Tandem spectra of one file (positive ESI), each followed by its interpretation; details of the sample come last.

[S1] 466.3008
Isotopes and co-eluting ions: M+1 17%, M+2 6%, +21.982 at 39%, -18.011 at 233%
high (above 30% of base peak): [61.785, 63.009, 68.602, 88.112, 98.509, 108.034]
Best ion formula, uncertain: C22H44NO9+. This ion alone may not settle the call. Much of the strong signal is not assigned to this ion. Retention time: 26.5 min. CE 30.

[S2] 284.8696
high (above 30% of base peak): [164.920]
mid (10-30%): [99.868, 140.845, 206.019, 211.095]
Reads as inorganic or metal-containing ion. (p = 0.65) The spectrum may be mixed. Retention time: 26.5 min. CE 30.

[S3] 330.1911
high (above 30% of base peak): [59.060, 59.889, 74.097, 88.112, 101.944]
Composition C16H28NO6+; not identified further. A better scan would help confirm this. Much of the strong signal is not assigned to this ion. The spectrum may be mixed. Retention time: 26.5 min. CE 30.

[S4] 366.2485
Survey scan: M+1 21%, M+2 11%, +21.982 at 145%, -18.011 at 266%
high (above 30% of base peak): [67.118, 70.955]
Best ion formula, uncertain: C17H36NO7+. This ion alone may not settle the call. Much of the strong signal is not assigned to this ion. Retention time: 26.5 min. CE 30.

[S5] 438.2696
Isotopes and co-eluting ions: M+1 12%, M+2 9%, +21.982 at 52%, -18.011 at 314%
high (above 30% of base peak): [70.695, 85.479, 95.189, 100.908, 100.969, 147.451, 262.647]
Best ion formula, uncertain: C20H40NO9+. This ion alone may not settle the call. Much of the strong signal is not assigned to this ion. Retention time: 26.5 min. CE 30.

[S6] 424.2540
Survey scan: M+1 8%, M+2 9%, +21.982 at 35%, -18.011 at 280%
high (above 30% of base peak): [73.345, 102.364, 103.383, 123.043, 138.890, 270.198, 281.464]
Best ion formula, uncertain: C19H38NO9+. This ion alone may not settle the call. Much of the strong signal is not assigned to this ion. Retention time: 26.5 min. CE 30.

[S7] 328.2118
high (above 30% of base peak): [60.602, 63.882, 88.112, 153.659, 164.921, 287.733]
Best ion formula, uncertain: C17H30NO5+. A better scan would help confirm this. Much of the strong signal is not assigned to this ion. The spectrum may be mixed. Retention time: 26.5 min. CE 30.

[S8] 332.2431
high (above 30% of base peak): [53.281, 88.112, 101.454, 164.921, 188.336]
Best ion formula, uncertain: C17H34NO5+. A better scan would help confirm this. Much of the strong signal is not assigned to this ion. The spectrum may be mixed. Retention time: 26.5 min. CE 30.

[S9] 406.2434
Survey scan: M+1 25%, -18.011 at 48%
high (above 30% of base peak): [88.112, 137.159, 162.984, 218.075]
Best ion formula, uncertain: C19H36NO8+. A better scan would help confirm this. Much of the strong signal is not assigned to this ion. Retention time: 26.5 min. CE 30.

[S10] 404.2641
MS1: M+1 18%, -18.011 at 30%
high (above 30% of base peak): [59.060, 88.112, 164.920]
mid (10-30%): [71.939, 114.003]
Best ion formula, uncertain: C20H38NO7+. This ion alone may not settle the call. Much of the strong signal is not assigned to this ion. Retention time: 26.5 min. CE 30.

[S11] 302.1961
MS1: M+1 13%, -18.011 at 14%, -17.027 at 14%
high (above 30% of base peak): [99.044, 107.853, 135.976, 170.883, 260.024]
Best ion formula, uncertain: C15H28NO5+. A better scan would help confirm this. Much of the strong signal is not assigned to this ion. Retention time: 26.5 min. CE 30.

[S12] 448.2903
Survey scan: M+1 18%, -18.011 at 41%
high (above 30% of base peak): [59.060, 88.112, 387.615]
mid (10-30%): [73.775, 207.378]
Composition C22H42NO8+; not identified further. A better scan would help confirm this. Much of the strong signal is not assigned to this ion. Retention time: 26.5 min. CE 30.

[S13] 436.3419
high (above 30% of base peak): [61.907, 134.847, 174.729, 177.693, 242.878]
Best ion formula, uncertain: C26H46NO4+. A better scan would help confirm this. Much of the strong signal is not assigned to this ion. The spectrum may be mixed. Retention time: 26.5 min. CE 30.

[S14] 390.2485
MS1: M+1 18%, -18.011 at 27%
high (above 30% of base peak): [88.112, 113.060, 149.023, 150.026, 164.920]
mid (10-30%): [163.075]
Best ion formula, uncertain: C19H36NO7+. A better scan would help confirm this. (p = 0.77). Retention time: 26.5 min. CE 30.
Fragment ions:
- 163.075: C10H11O2+
- 149.023: C8H5O3+
- 113.060: C6H9O2+
- 88.112: C5H14N+

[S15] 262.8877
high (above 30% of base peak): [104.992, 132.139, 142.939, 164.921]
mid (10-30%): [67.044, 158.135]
Reads as inorganic or metal-containing ion. (p = 0.80) The spectrum may be mixed. Retention time: 26.5 min. CE 30.

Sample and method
Source: Caenorhabditis elegans
Mass spectrometer: Thermo Orbitrap ID-X Tribrid
Study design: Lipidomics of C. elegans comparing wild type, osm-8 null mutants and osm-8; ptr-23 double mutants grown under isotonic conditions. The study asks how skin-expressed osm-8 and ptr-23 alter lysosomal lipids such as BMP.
Material: whole worms (day 1 adults)
Time: day 1 adult
Medium: NGM plates with OP50, 51 mM NaCl
Method: positive mode lipidomics, C18
Genotype: wild type
Project: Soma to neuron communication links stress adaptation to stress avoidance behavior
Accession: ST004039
